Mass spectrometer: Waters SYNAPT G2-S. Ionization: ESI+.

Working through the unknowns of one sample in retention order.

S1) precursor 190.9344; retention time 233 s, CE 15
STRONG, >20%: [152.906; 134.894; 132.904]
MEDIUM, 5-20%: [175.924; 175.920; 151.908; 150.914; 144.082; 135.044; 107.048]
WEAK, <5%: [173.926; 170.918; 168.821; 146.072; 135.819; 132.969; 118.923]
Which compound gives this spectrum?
Reads as inorganic or metal-containing ion.

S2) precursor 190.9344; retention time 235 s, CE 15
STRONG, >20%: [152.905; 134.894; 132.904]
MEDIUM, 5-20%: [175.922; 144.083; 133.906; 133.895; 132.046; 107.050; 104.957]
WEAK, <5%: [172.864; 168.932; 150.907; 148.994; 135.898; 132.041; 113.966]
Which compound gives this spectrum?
Reads as inorganic or metal-containing ion.

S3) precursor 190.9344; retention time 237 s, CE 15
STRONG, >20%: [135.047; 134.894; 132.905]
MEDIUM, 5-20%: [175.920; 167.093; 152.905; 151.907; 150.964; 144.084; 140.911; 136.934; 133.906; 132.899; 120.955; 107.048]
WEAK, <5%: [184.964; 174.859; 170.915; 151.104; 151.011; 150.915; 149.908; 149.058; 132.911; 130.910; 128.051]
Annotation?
Reads as inorganic or metal-containing ion.

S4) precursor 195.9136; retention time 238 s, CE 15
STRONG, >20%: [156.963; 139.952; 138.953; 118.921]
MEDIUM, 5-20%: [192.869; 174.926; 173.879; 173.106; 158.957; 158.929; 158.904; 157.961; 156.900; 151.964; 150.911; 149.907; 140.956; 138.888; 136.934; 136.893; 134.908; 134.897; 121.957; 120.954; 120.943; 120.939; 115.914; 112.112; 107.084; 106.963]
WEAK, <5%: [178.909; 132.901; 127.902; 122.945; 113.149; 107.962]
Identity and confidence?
Not annotated.

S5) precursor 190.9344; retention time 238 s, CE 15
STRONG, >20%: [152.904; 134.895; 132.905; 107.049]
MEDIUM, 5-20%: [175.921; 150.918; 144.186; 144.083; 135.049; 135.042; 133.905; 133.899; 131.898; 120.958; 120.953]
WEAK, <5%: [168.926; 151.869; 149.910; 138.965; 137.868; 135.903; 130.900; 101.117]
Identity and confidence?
Reads as inorganic or metal-containing ion.

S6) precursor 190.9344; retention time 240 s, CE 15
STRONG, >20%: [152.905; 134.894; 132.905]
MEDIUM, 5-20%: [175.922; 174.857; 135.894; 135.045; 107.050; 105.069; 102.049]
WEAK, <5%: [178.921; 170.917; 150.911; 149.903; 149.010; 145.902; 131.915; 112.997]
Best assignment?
Reads as inorganic or metal-containing ion. This scan alone may not settle the call.

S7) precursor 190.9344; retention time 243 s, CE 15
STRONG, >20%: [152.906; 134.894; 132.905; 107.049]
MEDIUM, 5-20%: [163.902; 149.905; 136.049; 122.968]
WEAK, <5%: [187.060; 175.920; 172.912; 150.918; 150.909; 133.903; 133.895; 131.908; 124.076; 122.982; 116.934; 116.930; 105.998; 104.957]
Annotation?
Reads as inorganic or metal-containing ion.

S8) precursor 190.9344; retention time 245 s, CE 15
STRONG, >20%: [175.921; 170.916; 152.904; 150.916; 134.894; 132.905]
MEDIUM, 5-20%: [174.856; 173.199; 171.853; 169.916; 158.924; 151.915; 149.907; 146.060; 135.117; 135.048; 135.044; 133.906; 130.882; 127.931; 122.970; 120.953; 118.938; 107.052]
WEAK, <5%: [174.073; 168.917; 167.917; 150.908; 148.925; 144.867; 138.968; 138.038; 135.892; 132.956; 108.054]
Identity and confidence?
Reads as inorganic or metal-containing ion.

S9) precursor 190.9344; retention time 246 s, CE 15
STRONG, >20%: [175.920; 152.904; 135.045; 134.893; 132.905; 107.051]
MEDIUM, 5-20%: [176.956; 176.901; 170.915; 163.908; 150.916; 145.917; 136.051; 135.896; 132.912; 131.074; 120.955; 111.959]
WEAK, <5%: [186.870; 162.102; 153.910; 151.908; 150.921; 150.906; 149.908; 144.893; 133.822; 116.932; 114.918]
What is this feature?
Reads as inorganic or metal-containing ion.

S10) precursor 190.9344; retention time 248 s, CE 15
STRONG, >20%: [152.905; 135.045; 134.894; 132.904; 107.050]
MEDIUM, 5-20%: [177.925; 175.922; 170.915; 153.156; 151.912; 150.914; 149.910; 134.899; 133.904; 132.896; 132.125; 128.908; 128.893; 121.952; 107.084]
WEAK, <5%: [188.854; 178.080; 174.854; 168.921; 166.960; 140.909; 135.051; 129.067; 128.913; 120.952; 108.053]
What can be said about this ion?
Reads as inorganic or metal-containing ion.

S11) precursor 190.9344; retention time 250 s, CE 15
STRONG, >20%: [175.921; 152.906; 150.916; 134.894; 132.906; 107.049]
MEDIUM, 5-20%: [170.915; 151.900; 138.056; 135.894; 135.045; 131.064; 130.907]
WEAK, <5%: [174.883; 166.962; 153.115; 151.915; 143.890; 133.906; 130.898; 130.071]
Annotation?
Reads as inorganic or metal-containing ion.

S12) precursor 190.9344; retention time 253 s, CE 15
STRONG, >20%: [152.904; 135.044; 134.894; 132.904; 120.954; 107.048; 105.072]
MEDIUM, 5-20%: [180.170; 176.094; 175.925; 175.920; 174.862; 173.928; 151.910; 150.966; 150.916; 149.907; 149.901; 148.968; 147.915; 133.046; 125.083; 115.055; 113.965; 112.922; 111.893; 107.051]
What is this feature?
Reads as inorganic or metal-containing ion.

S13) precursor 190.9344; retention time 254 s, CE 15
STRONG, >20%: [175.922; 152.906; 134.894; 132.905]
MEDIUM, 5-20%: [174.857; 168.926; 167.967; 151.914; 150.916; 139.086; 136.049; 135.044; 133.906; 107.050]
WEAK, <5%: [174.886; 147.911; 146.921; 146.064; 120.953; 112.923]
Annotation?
Reads as inorganic or metal-containing ion.

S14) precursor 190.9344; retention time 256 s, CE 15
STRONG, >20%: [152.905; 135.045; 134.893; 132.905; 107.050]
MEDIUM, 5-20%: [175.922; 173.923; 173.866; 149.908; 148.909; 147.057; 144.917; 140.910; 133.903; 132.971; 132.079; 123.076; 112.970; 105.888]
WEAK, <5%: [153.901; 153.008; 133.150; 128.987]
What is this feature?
Reads as inorganic or metal-containing ion.

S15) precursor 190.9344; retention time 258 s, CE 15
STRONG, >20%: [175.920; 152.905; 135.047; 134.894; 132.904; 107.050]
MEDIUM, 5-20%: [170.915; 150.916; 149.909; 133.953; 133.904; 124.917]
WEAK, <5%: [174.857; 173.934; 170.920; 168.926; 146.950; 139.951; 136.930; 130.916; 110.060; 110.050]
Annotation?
Reads as inorganic or metal-containing ion.

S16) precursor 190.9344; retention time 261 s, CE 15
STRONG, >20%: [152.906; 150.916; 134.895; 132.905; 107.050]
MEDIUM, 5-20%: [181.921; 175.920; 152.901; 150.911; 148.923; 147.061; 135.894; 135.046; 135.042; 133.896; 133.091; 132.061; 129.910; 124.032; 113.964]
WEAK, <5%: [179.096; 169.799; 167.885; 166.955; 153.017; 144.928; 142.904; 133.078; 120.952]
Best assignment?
Reads as inorganic or metal-containing ion.
